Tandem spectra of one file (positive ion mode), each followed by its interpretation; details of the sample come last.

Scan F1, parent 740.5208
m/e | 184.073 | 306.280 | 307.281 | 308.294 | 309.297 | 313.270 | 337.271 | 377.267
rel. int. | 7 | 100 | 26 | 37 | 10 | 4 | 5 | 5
ann | C5H15NO4P+ | C20H36NO+ | - | C20H38NO+ | - | - | C21H37O3+ | C23H37O4+
What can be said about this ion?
Tentatively LNAPE 18:2/N-18:2, CCCCCC=CCC=CCCCCCCCC(=O)NCCOP(=O)(O)OCC(O)COC(=O)CCCCCCCC=CCC=CCCCCC or a related isomer (C41H74NO8P, [M+H]+). Estimated probability 0.59. Elutes at 525 s.
Candidates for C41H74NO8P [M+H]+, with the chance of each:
0.59 LNAPE 18:2/N-18:2, CCCCCC=CCC=CCCCCCCCC(=O)NCCOP(=O)(O)OCC(O)COC(=O)CCCCCCCC=CCC=CCCCCC
0.41 not listed

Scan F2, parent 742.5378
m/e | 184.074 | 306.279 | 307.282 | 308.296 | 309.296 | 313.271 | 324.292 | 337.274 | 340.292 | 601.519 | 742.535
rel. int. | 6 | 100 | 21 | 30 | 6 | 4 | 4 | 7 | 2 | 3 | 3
ann | C12H10NO+ | C20H36NO+ | - | C20H38NO+ | - | - | - | C21H37O3+ | - | - | C41H77NO8P+ precursor
What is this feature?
Ion formula probably C41H77NO8P+. Estimated probability 0.68. Elutes at 538 s.
Candidates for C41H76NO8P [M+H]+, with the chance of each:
0.30 LNAPE 18:1/N-18:2, CCCCCC=CCC=CCCCCCCCC(=O)NCCOP(=O)(O)OCC(O)COC(=O)CCCCCCCC=CCCCCCCCC
0.70 not listed

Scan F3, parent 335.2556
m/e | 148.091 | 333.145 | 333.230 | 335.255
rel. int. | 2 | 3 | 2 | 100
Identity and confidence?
Ion formula probably C19H36NaO3+. Another ion of the same compound would help confirm this. Elutes at 539 s.

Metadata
Organism or sample type: Homo sapiens
Instrument: maXis
Study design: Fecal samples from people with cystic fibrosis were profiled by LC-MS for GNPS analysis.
Material: feces
Clinical group: cystic fibrosis
Title: CF Fecal study
